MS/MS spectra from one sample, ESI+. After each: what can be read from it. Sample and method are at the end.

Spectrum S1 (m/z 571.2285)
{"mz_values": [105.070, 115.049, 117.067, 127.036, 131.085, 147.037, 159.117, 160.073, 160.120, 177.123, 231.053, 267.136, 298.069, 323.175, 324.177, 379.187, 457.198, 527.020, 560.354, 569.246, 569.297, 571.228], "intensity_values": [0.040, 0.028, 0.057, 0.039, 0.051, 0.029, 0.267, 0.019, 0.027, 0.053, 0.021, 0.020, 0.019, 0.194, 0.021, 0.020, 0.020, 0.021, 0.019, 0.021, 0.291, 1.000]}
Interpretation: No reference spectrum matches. Formula: undetermined. By mass alone: 159.117 C12H15+, 131.085 C10H11+, 105.070 C8H9+. Elutes at 277 s.

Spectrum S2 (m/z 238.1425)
{"mz_values": [89.060, 91.051, 109.063, 121.085, 127.073, 136.110, 137.095, 148.065, 148.080, 178.123, 179.124, 179.150, 195.171, 218.809, 236.054, 238.142], "intensity_values": [0.016, 0.015, 0.017, 0.010, 0.021, 0.081, 0.029, 0.012, 0.015, 0.379, 0.078, 0.015, 0.013, 0.014, 0.015, 1.000], "ann": ["", "", "C7H9O+", "", "", "C9H14N+", "C9H13O+", "", "", "C11H16NO+ (C2H4O2 lost)", "", "", "", "", "", "C13H20NO3+ (precursor)"]}
Interpretation: Ion C13H20NO3+, likely [M+H]+ of C13H19NO3; structure open. Elutes at 280 s.

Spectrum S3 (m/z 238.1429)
{"mz_values": [109.065, 109.092, 109.104, 110.061, 112.027, 120.081, 121.090, 136.112, 148.074, 149.090, 150.124, 151.128, 162.086, 166.083, 178.122, 179.128, 195.080, 204.063, 206.966, 207.114, 217.165, 238.143], "intensity_values": [0.024, 0.016, 0.019, 0.012, 0.023, 0.028, 0.018, 0.049, 0.051, 0.019, 0.020, 0.012, 0.010, 0.016, 0.622, 0.078, 0.019, 0.017, 0.017, 0.012, 0.009, 1.000], "ann": ["", "", "", "", "", "C8H10N+", "", "C9H14N+", "C9H10NO+ (C4H10O2 lost)", "", "", "", "", "", "C11H16NO+ (C2H4O2 lost)", "", "", "", "", "", "", "C13H20NO3+ (precursor)"]}
Interpretation: Ion C13H20NO3+, likely [M+H]+ of C13H19NO3; structure open. Elutes at 281 s.

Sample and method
Source: Citrus sinensis
MS platform: maXis 4G
Run details: material: leaf; extract: ethanol (100%)
Project: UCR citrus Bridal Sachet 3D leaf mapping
Keywords: citrus, orange, HLB, greening, leaf
